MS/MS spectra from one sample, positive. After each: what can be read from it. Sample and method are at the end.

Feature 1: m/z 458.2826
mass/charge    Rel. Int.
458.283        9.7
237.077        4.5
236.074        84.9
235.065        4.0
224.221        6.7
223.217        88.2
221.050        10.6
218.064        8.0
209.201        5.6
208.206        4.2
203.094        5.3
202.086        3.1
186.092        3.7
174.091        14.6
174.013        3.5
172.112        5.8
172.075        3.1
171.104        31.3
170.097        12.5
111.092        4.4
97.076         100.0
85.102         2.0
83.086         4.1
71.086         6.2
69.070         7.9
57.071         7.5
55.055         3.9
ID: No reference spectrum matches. No formula scored well. Fragments with one fitting formula: 170.097 C12H12N+, 97.076 C5H9N2+, 71.086 C5H11+, 69.070 C5H9+, 57.071 C4H9+. RT = 42.7 min

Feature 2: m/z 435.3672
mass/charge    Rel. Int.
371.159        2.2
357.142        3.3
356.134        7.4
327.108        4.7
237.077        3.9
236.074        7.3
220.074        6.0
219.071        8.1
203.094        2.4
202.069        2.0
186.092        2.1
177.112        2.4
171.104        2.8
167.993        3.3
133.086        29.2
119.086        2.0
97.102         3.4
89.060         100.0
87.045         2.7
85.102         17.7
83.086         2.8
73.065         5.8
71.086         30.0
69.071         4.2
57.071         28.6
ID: Tentatively CCCCCCCCCCCCCCOCCOCCOCCOCCOCCO or a related isomer (C24H50O6, [M+H]+). RT = 42.8 min.
Ranked candidates for C24H50O6 [M+H]+: CCCCCCCCCCCCCCOCCOCCOCCOCCOCCO (0.51) | other (0.49)
Peak assignments: m/z 57.071 C4H9+ | m/z 69.071 C5H9+ | m/z 71.086 C5H11+ | m/z 73.065 C4H9O+ | m/z 85.102 C6H13+

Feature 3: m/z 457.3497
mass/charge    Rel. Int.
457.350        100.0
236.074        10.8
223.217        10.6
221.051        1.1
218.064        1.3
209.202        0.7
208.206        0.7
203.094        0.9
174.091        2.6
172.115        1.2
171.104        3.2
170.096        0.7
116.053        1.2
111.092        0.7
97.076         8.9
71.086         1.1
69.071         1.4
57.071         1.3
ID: Composition C24H50NaO6+; not identified further. This ion alone may not settle the call. RT = 42.8 min

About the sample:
Source given for the study: environmental samples
Study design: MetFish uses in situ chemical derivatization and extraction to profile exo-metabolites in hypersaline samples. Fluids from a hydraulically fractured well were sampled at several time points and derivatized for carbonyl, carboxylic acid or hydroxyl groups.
Method: carbonyl derivatization
Data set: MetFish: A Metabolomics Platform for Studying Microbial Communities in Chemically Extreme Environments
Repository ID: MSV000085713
